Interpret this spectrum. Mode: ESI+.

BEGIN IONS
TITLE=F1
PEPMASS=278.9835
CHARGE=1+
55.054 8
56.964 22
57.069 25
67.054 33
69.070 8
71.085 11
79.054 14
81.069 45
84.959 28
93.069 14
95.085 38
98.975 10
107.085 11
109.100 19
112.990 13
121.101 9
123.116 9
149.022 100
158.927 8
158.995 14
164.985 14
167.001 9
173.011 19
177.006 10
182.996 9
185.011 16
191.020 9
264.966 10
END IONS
Fragments with one fitting formula: 71.085 C5H11+, 69.070 C5H9+, 67.054 C5H7+, 57.069 C4H9+, 55.054 C4H7+. Retention 5.3 min.

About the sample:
Organism or sample type: Homo sapiens
Instrument: Orbitrap Fusion Lumos
This injection: extract: cold ethanol protein precipitation; material: plasma (NIST RM 8231 suite); group: suite 2 material A; method: C18 HSS T3, positive mode
Dataset: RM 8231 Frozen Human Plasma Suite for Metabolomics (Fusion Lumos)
